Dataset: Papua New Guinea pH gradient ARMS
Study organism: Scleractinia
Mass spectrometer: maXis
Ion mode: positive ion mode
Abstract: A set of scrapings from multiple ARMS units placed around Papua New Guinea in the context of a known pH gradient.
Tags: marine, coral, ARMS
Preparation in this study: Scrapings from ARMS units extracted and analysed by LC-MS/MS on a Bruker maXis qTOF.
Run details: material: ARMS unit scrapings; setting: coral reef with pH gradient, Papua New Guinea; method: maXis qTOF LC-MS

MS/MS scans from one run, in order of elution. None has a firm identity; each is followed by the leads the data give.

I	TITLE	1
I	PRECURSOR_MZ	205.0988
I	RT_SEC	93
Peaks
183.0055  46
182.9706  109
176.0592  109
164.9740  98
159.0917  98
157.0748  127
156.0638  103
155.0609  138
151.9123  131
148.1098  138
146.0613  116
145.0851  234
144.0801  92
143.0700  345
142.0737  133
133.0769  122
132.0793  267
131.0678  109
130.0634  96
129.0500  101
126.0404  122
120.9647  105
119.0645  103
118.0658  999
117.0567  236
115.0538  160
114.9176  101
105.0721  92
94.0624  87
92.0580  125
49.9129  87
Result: Likely formula C11H12N2O2 ([M+H]+, ion C11H13N2O2+).
Possible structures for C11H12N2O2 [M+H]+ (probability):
Tryptophan, NC(Cc1c[nH]c2ccccc12)C(=O)O 0.24
Isotryptophan, NC(Cc1cc2ccccc2[nH]1)C(=O)O 0.03
something else 0.73
Annotated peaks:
159.0917 = C10H11N2+ (CH2O2 lost)
157.0748 = C10H9N2+ (CH4O2 lost)
155.0609 = C10H7N2+ (CH6O2 lost)
146.0613 = C9H8NO+ (C2H5NO lost)
144.0801 = C10H10N+ (CH3NO2 lost)
133.0769 = C8H9N2+ (C3H4O2 lost)
132.0793 = C9H10N+ (C2H3NO2 lost)
130.0634 = C9H8N+ (C2H5NO2 lost)
118.0658 = C8H8N+ (C3H5NO2 lost)
115.0538 = C9H7+ (C2H6N2O2 lost)

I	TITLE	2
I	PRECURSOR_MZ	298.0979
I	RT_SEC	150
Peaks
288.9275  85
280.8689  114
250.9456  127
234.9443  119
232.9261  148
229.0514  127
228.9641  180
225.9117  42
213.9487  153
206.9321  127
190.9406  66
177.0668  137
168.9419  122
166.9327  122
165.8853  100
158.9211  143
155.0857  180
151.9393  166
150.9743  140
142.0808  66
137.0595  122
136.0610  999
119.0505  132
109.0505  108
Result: Best ion formula, uncertain: C11H16N5O3S+. A better scan would help confirm this. Some main peaks are unassigned, so the spectrum may be mixed.

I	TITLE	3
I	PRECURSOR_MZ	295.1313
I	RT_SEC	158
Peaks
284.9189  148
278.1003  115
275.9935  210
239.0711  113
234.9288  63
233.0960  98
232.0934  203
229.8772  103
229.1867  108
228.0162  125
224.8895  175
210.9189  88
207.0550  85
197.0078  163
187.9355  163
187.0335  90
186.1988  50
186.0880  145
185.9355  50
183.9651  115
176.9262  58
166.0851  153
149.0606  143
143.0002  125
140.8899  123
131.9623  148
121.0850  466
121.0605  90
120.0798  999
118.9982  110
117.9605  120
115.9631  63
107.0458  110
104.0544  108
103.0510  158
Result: Tentatively Glutamylphenylalanine, NC(CCC(=O)NC(Cc1ccccc1)C(=O)O)C(=O)O or a related isomer (C14H18N2O5, [M+H]+). Class: Carboxylic acids and derivatives.
Possible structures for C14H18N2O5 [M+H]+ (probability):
Glutamylphenylalanine, NC(CCC(=O)NC(Cc1ccccc1)C(=O)O)C(=O)O 0.32
something else 0.68
Annotated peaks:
278.1003 = C14H16NO5+ (NH3 lost)
232.0934 = C13H14NO3+ (CH5NO2 lost)
207.0550 = C13H7N2O+ (CH12O4 lost)
187.0335 = C6H7N2O5+
166.0851 = C9H12NO2+
149.0606 = C9H9O2+
121.0605 = C3H9N2O3+
120.0798 = C8H10N+
118.9982 = C3H3O5+
107.0458 = C2H7N2O3+
103.0510 = C3H7N2O2+
